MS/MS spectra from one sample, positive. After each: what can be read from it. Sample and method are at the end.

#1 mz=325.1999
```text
59.0497 [0.09] (C3H7O+)
71.0495 [0.09] (C4H7O+)
79.0545 [0.11] (C6H7+)
83.0493 [0.08] (C5H7O+)
83.0858 [0.08] (C6H11+)
91.8919 [0.08]
93.0700 [0.09] (C7H9+)
95.0492 [0.09] (C6H7O+)
95.0856 [0.10] (C7H11+)
97.0650 [0.13] (C6H9O+)
99.0442 [0.09] (C5H7O2+)
99.0807 [0.10] (C6H11O+)
101.0599 [0.30] (C5H9O2+)
105.0700 [1.00] (C8H9+)
107.0858 [0.12] (C8H11+)
109.0651 [0.10] (C7H9O+)
119.0860 [0.08] (C9H11+)
121.0652 [0.07] (C8H9O+)
121.1015 [0.09] (C9H13+)
123.0809 [0.17] (C8H11O+)
125.0964 [0.10] (C8H13O+)
127.1120 [0.08] (C8H15O+ (loss of C10H14O4))
135.0810 [0.09] (C9H11O+ (loss of C9H18O4))
137.0967 [0.07] (C9H13O+ (loss of C9H16O4))
147.1171 [0.07] (C11H15+ (loss of C7H14O5))
149.0966 [0.07] (C10H13O+ (loss of C8H16O4))
153.0914 [0.10] (C9H13O2+ (loss of C9H16O3))
163.1124 [0.08] (C11H15O+ (loss of C7H14O4))
165.0914 [0.07] (C10H13O2+ (loss of C8H16O3))
167.0707 [0.15] (C9H11O3+ (loss of C9H18O2))
273.1861 [0.14]
289.1802 [0.09] (C18H25O3+ (loss of 2 H2O))
291.1960 [0.23]
306.2064 [0.08]
307.1907 [0.09] (C18H27O4+ (loss of H2O))
325.1986 [0.31] (C18H29O5+ precursor)
```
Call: Tentative composition C18H29O5+. A better scan would help confirm this. Elutes at 3.4 min.

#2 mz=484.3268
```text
55.0547 [0.19] (C4H7+)
69.0702 [0.23] (C5H9+)
81.0700 [0.22] (C6H9+)
83.0857 [0.27] (C6H11+)
85.0649 [1.00] (C5H9O+)
95.0856 [0.34] (C7H11+)
99.0441 [0.56] (C5H7O2+)
99.0805 [0.36] (C6H11O+)
107.0856 [0.39] (C8H11+)
109.1014 [0.24] (C8H13+)
119.0857 [0.34] (C9H11+)
121.1013 [0.41] (C9H13+)
125.0964 [0.46] (C8H13O+)
133.1014 [0.34] (C10H13+)
135.1171 [0.26] (C10H15+)
145.1013 [0.20] (C11H13+)
147.1171 [0.27] (C11H15+)
149.0963 [0.20] (C10H13O+)
151.1119 [0.20] (C10H15O+)
159.1170 [0.30] (C12H15+)
161.0961 [0.22] (C11H13O+)
161.1327 [0.19] (C12H17+)
171.1172 [0.26] (C13H15+)
173.0961 [0.26] (C12H13O+)
173.1328 [0.38] (C13H17+)
179.1069 [0.21] (C11H15O2+)
185.1326 [0.24] (C14H17+)
191.1069 [0.23] (C12H15O2+)
191.1433 [0.27] (C13H19O+)
209.1538 [0.21] (C13H21O2+)
233.1536 [0.39] (C15H21O2+)
245.1541 [0.27] (C16H21O2+)
311.2001 [0.20]
411.2540 [0.30]
412.2557 [0.25]
431.2780 [0.25]
```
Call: C26H46NO7+; most likely C26H42O7 as [M+NH4]+. No structure assigned. Elutes at 3.4 min.

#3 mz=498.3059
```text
99.0441 [0.40] (C5H7O2+)
107.0856 [0.18] (C8H11+)
119.0857 [0.18] (C9H11+)
121.1014 [0.18] (C9H13+)
133.1014 [0.27] (C10H13+)
147.1171 [0.17] (C11H15+)
149.0962 [0.18] (C10H13O+)
173.0963 [0.18] (C12H13O+)
175.0755 [0.22] (C11H11O2+)
185.1327 [0.19] (C14H17+)
191.1068 [0.20] (C12H15O2+)
191.1433 [0.29] (C13H19O+)
209.1538 [0.23] (C13H21O2+)
213.1275 [0.17] (C15H17O+)
227.1430 [0.38] (C16H19O+)
233.1536 [0.29] (C15H21O2+)
245.1536 [0.20] (C16H21O2+)
265.1586 [0.18] (C19H21O+)
307.1691 [0.26]
309.1850 [0.29]
311.2007 [0.19]
325.1797 [0.28]
351.1963 [0.19] (C23H27O3+ (loss of C3H17NO5))
351.2316 [0.32] (C24H31O2+ (loss of C2H13NO6))
365.2475 [0.25] (C25H33O2+ (loss of CH11NO6))
369.2066 [0.16] (C23H29O4+ (loss of C3H15NO4))
369.2422 [0.37] (C24H33O3+ (loss of C2H11NO5))
383.2581 [0.40] (C25H35O3+ (loss of CH9NO5))
387.2531 [0.33] (C24H35O4+ (loss of C2H9NO4))
393.2423 [0.46]
411.2530 [1.00]
427.2479 [0.17] (C26H35O5+ (loss of H9NO3))
429.2636 [0.65]
445.2584 [0.62] (C26H37O6+ (loss of 2 H2O + NH3))
446.2621 [0.18]
447.2742 [0.24]
```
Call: C26H44NO8+; most likely C26H40O8 as [M+NH4]+. No structure assigned. Elutes at 3.4 min.

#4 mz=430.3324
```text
81.0701 [0.06] (C6H9+)
83.0493 [0.05] (C5H7O+)
85.0649 [0.07] (C5H9O+)
93.0700 [0.10] (C7H9+)
95.0856 [0.09] (C7H11+)
99.0441 [0.10] (C5H7O2+)
107.0856 [0.10] (C8H11+)
109.0650 [0.09] (C7H9O+)
109.1014 [0.06] (C8H13+)
111.0805 [0.09] (C7H11O+)
119.0858 [0.06] (C9H11+)
121.1013 [0.11] (C9H13+)
123.0806 [0.07] (C8H11O+)
125.0964 [0.08] (C8H13O+)
127.0756 [0.10] (C7H11O2+)
128.0708 [0.33] (C6H10NO2+)
131.0860 [0.05] (C10H11+)
133.1015 [0.05] (C10H13+)
135.0807 [0.06] (C9H11O+)
145.1014 [0.05] (C11H13+)
147.1169 [0.08] (C11H15+)
149.0966 [0.05] (C10H13O+)
163.1118 [0.05] (C11H15O+)
173.1327 [0.05] (C13H17+)
177.0917 [0.05] (C11H13O2+)
179.1067 [0.09] (C11H15O2+)
183.1024 [0.07] (C10H15O3+)
193.1229 [0.05] (C12H17O2+)
197.1332 [0.05] (C15H17+)
209.1175 [0.07] (C12H17O3+)
255.2108 [0.06] (C19H27+ (loss of C8H17NO3))
366.2507 [0.05]
393.2434 [0.08]
411.2531 [0.07]
412.2568 [0.07]
430.3317 [1.00] (C27H44NO3+ precursor)
```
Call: Tentative composition C27H44NO3+. Elutes at 3.4 min.

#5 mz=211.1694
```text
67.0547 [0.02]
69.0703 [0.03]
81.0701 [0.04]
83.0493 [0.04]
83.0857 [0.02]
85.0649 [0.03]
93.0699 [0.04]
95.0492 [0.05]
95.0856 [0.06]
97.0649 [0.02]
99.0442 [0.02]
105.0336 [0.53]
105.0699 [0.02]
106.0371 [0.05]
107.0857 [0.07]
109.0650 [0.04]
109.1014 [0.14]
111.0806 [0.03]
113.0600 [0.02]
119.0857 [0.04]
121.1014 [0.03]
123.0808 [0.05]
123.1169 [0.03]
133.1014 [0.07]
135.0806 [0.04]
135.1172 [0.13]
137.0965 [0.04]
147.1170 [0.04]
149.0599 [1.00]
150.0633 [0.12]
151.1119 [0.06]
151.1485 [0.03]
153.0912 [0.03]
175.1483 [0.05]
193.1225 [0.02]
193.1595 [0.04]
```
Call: C13H23O2+; most likely C13H22O2 as [M+H]+. No structure assigned. Much of the strong signal is not assigned to this ion. Elutes at 3.5 min.

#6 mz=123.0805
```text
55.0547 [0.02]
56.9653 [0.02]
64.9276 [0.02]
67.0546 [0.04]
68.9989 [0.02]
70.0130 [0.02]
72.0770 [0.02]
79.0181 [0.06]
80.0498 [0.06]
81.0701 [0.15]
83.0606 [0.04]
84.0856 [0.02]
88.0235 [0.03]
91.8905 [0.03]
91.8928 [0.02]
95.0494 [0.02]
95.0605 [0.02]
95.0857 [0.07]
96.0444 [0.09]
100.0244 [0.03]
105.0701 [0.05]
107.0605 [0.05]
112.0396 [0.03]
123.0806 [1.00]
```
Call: C8H11O+; most likely C8H10O as [M+H]+. No structure assigned. Elutes at 3.5 min.

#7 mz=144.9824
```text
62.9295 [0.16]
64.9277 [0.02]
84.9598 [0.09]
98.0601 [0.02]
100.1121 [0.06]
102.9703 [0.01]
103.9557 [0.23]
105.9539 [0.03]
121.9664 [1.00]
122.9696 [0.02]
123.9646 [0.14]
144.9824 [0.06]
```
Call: Likely inorganic or metal-containing ion. Elutes at 3.5 min.

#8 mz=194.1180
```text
58.0656 [0.20] (C3H8N+ (loss of C8H8O2))
59.0496 [0.03] (C3H7O+ (loss of C8H9NO))
67.0546 [0.04] (C5H7+ (loss of C6H9NO2))
69.0703 [0.03] (C5H9+ (loss of C6H7NO2))
73.0287 [0.05] (C3H5O2+ (loss of C8H11N))
80.0497 [0.05] (C5H6N+ (loss of C6H10O2))
81.0700 [0.06] (C6H9+ (loss of C5H7NO2))
82.0653 [0.09] (C5H8N+ (loss of C6H8O2))
86.0965 [0.04] (C5H12N+ (loss of C6H4O2))
89.0598 [0.26]
93.0699 [0.04] (C7H9+ (loss of C4H7NO2))
95.0491 [0.03] (C6H7O+ (loss of C5H9NO))
95.0856 [0.04] (C7H11+ (loss of C4H5NO2))
101.0601 [0.03] (C5H9O2+ (loss of C6H7N))
107.0856 [0.06] (C8H11+ (loss of C3H5NO2))
109.0650 [0.03] (C7H9O+ (loss of C4H7NO))
109.1012 [0.03] (C8H13+ (loss of C3H3NO2))
109.9587 [0.04]
121.1013 [0.05] (C9H13+ (loss of C2H3NO2))
126.1278 [0.03]
130.0170 [0.06]
131.9514 [0.03]
133.0860 [0.08]
133.1012 [0.03] (C10H13+ (loss of CH3NO2))
135.0443 [0.43] (C8H7O2+ (loss of C3H9N))
135.0807 [0.05] (C9H11O+ (loss of C2H5NO))
135.1170 [0.21] (C10H15+ (loss of CHNO2))
137.0602 [0.03] (C8H9O2+ (loss of C3H7N))
137.0964 [0.03] (C9H13O+ (loss of C2H3NO))
138.0551 [0.06] (C7H8NO2+ (loss of C4H8))
148.1123 [0.14] (C10H14N+ (loss of CH2O2))
149.9616 [0.04]
159.1171 [0.03]
176.1074 [0.04] (C11H14NO+ (loss of H2O))
177.1275 [0.04]
194.1180 [1.00] (C11H16NO2+ precursor)
```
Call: C11H16NO2+; most likely C11H15NO2 as [M+H]+. No structure assigned. Elutes at 3.5 min.
Possible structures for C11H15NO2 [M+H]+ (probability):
- 13% 3,4-Methylenedioxy-N-methylamphetamine (MDMA), CNC(C)Cc1ccc2c(c1)OCO2
- 5% 2-phenyl-2-(propylamino)acetic acid, CCCNC(C(=O)O)c1ccccc1
- 82% none of these

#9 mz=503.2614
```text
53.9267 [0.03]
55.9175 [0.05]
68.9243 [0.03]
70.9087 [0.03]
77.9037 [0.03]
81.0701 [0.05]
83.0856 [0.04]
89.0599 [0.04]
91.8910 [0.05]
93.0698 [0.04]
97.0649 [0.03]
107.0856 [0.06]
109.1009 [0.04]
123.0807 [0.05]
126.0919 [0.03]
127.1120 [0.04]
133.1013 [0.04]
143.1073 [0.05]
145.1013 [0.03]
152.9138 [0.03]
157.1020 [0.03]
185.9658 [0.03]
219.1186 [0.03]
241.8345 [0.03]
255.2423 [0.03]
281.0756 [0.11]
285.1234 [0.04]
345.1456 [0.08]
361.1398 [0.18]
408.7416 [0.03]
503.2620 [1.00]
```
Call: Tentative composition C26H40NaO8+. Another ion of the same compound would help confirm this. Elutes at 3.5 min.

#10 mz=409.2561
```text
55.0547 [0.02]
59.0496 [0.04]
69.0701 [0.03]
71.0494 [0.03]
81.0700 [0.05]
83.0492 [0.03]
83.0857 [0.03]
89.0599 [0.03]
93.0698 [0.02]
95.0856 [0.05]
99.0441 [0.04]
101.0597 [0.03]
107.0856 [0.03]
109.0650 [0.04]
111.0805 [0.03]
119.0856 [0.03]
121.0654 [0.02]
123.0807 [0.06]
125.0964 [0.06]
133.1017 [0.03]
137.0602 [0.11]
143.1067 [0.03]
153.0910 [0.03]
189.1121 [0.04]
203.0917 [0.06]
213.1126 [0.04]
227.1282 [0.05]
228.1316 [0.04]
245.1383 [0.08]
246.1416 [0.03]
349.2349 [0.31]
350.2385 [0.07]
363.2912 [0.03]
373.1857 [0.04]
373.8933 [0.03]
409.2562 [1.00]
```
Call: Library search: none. Ranked ion formulas (unconfirmed): C21H38NaO6+, score 0.09. Precursor loses C2H4O2 to 349.2349. Fragments with one fitting formula: 143.1067 C8H15O2+, 137.0602 C8H9O2+, 133.1017 C10H13+, 125.0964 C8H13O+, 123.0807 C8H11O+, 121.0654 C8H9O+, 119.0856 C9H11+, 111.0805 C7H11O+, 109.0650 C7H9O+, 107.0856 C8H11+, 101.0597 C5H9O2+, 99.0441 C5H7O2+, 95.0856 C7H11+, 93.0698 C7H9+, 89.0599 C4H9O2+, 83.0857 C6H11+, 83.0492 C5H7O+, 81.0700 C6H9+, 71.0494 C4H7O+, 69.0701 C5H9+, 59.0496 C3H7O+, 55.0547 C4H7+. Elutes at 3.5 min.

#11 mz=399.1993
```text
59.0496 [0.12] (C3H7O+)
71.0383 [0.03]
71.0859 [0.03] (C5H11+)
81.0702 [0.06] (C6H9+)
83.0857 [0.05] (C6H11+)
85.1011 [0.03] (C6H13+)
91.8910 [0.04]
93.0698 [0.04] (C7H9+)
95.0856 [0.06] (C7H11+)
99.0443 [0.09] (C5H7O2+)
100.0207 [0.03]
111.0442 [0.07] (C6H7O2+)
111.0805 [0.04] (C7H11O+)
121.1013 [0.04] (C9H13+)
123.0805 [0.04] (C8H11O+)
125.0601 [0.04] (C7H9O2+)
125.0964 [0.05] (C8H13O+)
127.0756 [0.04] (C7H11O2+)
131.0706 [0.13] (C6H11O3+)
133.1017 [0.06] (C10H13+)
139.0757 [0.04] (C8H11O2+)
143.0865 [0.04] (C11H11+)
151.1116 [0.05] (C10H15O+)
153.0911 [0.04] (C9H13O2+)
153.9029 [0.04]
159.1169 [0.04] (C12H15+)
183.1020 [0.08] (C10H15O3+)
195.2295 [0.03]
211.0946 [0.10] (C9H16NaO4+ (loss of C9H16O4))
301.1805 [0.05]
313.0138 [0.10]
331.9996 [0.03]
347.1853 [0.09]
347.2197 [0.06]
399.1994 [1.00] (C18H32NaO8+ precursor)
```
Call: Tentative composition C18H32NaO8+. Elutes at 3.5 min.

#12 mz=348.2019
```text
55.0548 [0.27] (C4H7+)
59.0496 [0.17] (C3H7O+)
67.0547 [0.21] (C5H7+)
71.0495 [0.17] (C4H7O+)
79.0545 [0.16] (C6H7+)
81.0701 [0.22] (C6H9+)
83.0493 [0.24] (C5H7O+)
83.0857 [0.24] (C6H11+)
85.0649 [0.20] (C5H9O+)
91.0544 [0.14] (C7H7+)
95.0856 [0.26] (C7H11+)
97.0648 [0.40] (C6H9O+)
97.1014 [0.25] (C7H13+)
99.0441 [0.31] (C5H7O2+)
107.0856 [0.19] (C8H11+)
109.1013 [0.25] (C8H13+)
111.0805 [0.21] (C7H11O+)
121.1014 [0.15] (C9H13+)
123.0807 [0.21] (C8H11O+)
125.0601 [0.57] (C7H9O2+)
125.0964 [0.70] (C8H13O+)
133.1015 [0.15] (C10H13+)
135.0808 [0.19] (C9H11O+)
143.0706 [0.15] (C7H11O3+)
157.0859 [0.60] (C8H13O3+ (loss of C8H17NO4))
159.1171 [0.14] (C12H15+ (loss of C4H15NO7))
164.1073 [0.19] (C10H14NO+ (loss of C6H16O6))
171.1018 [0.29] (C9H15O3+ (loss of C7H15NO4))
189.1126 [0.40] (C9H17O4+ (loss of C7H13NO3))
257.1901 [0.26]
285.1855 [0.25]
295.1536 [0.52] (C16H23O5+ (loss of 2 H2O + NH3))
303.0583 [0.58]
303.1953 [0.21]
313.1646 [1.00] (C16H25O6+ (loss of H2O + NH3))
314.1681 [0.27]
```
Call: C16H30NO7+; most likely C16H26O7 as [M+NH4]+. No structure assigned. Elutes at 3.5 min.
Possible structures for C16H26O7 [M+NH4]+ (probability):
- 11% O=C(O)CCCCCCCC(=O)OC(=O)CCCCCC(=O)O (in silico)
- 89% none of these

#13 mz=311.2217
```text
71.0495 [0.17] (C4H7O+)
81.0700 [0.16] (C6H9+)
85.0649 [0.13] (C5H9O+)
92.0495 [0.16]
93.0701 [0.20] (C7H9+)
95.0857 [0.18] (C7H11+)
99.0441 [0.15] (C5H7O2+)
99.0805 [0.20] (C6H11O+)
105.0700 [0.25] (C8H9+)
107.0857 [0.45] (C8H11+)
108.0445 [0.46]
109.1014 [0.25] (C8H13+)
119.0857 [0.15] (C9H11+ (loss of C9H20O4))
121.1015 [0.13] (C9H13+ (loss of C9H18O4))
123.0807 [0.26] (C8H11O+ (loss of C10H20O3))
125.0964 [0.56] (C8H13O+ (loss of C10H18O3))
127.0757 [0.12] (C7H11O2+ (loss of C11H20O2))
127.1120 [0.44] (C8H15O+ (loss of C10H16O3))
133.1016 [0.23] (C10H13+ (loss of C8H18O4))
147.1174 [0.16] (C11H15+ (loss of C7H16O4))
149.0964 [0.15] (C10H13O+ (loss of C8H18O3))
151.1121 [0.19] (C10H15O+ (loss of C8H16O3))
155.1068 [0.38] (C9H15O2+ (loss of C9H16O2))
156.0115 [0.81]
156.0769 [1.00]
165.1274 [0.15] (C11H17O+ (loss of C7H14O3))
169.1225 [0.16] (C10H17O2+ (loss of C8H14O2))
175.1485 [0.23] (C13H19+ (loss of C5H12O4))
189.1277 [0.25]
193.1591 [0.38] (C13H21O+ (loss of C5H10O3))
209.1175 [0.13] (C12H17O3+ (loss of C6H14O))
211.1696 [0.33] (C13H23O2+ (loss of C5H8O2))
218.0231 [0.14]
245.1032 [0.19]
275.2008 [0.34] (C18H27O2+ (loss of 2 H2O))
293.2109 [0.19] (C18H29O3+ (loss of H2O))
```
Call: Composition C18H31O4+; not identified further. A better scan would help confirm this. Elutes at 3.5 min.

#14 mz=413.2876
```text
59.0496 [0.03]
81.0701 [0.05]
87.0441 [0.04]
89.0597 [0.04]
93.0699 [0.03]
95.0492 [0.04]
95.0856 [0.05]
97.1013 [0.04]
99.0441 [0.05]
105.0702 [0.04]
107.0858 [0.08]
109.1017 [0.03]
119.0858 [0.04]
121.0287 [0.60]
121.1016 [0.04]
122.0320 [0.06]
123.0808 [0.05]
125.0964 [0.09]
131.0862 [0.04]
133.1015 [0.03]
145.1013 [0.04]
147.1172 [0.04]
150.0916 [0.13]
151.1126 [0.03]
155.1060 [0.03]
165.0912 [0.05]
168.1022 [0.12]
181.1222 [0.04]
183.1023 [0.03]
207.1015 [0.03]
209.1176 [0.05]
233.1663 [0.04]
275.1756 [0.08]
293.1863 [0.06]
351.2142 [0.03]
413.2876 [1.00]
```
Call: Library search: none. No formula scored well. Fragments with one fitting formula: 150.0916 C9H12NO+, 147.1172 C11H15+, 145.1013 C11H13+, 131.0862 C10H11+, 125.0964 C8H13O+, 123.0808 C8H11O+, 121.1016 C9H13+, 119.0858 C9H11+, 109.1017 C8H13+, 107.0858 C8H11+, 105.0702 C8H9+, 99.0441 C5H7O2+, 97.1013 C7H13+, 95.0856 C7H11+, 95.0492 C6H7O+, 89.0597 C4H9O2+, 87.0441 C4H7O2+, 81.0701 C6H9+. Elutes at 3.5 min.

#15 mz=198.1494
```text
58.0656 [0.06] (C3H8N+ (loss of C8H12O2))
62.9822 [0.05]
67.0545 [0.08] (C5H7+ (loss of C6H13NO2))
69.0702 [0.09] (C5H9+ (loss of C6H11NO2))
71.0496 [0.12] (C4H7O+ (loss of C7H13NO))
74.0967 [0.11] (C4H12N+ (loss of C7H8O2))
81.0701 [0.08] (C6H9+ (loss of C5H11NO2))
83.0857 [0.09] (C6H11+ (loss of C5H9NO2))
86.0602 [0.58] (C4H8NO+ (loss of C7H12O))
91.8924 [0.07]
93.0699 [0.06] (C7H9+ (loss of C4H11NO2))
95.0491 [0.05] (C6H7O+ (loss of C5H13NO))
95.0855 [0.17] (C7H11+ (loss of C4H9NO2))
97.0650 [0.08] (C6H9O+ (loss of C5H11NO))
97.1013 [0.07] (C7H13+ (loss of C4H7NO2))
98.0602 [0.08] (C5H8NO+ (loss of C6H12O))
100.0757 [0.06] (C5H10NO+ (loss of C6H10O))
101.0600 [0.06] (C5H9O2+ (loss of C6H11N))
106.9922 [0.05]
107.0857 [0.05] (C8H11+ (loss of C3H9NO2))
109.1016 [0.05] (C8H13+ (loss of C3H7NO2))
121.1016 [0.14] (C9H13+ (loss of C2H7NO2))
123.0443 [0.04]
123.0808 [0.11] (C8H11O+ (loss of C3H9NO))
127.0870 [0.05]
128.9512 [0.15]
135.1172 [0.09] (C10H15+ (loss of CH5NO2))
135.9460 [0.05]
137.0966 [0.08] (C9H13O+ (loss of C2H7NO))
137.1329 [0.05] (C10H17+ (loss of CH3NO2))
158.9619 [0.05]
163.0867 [0.06]
163.1121 [0.05] (C11H15O+ (loss of H2O + NH3))
181.0864 [0.06]
181.1227 [0.08] (C11H17O2+ (loss of NH3))
198.1494 [1.00] (C11H20NO2+ precursor)
```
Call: Tentative composition C11H20NO2+. Elutes at 3.6 min.

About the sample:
Species: Homo sapiens
Acquired on: Q Exactive
Study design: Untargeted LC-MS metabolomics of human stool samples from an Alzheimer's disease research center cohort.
Sample metadata: material: stool
Project: U19 Stanford ADRC Samples
Keywords: metabolomics, stool samples
Repository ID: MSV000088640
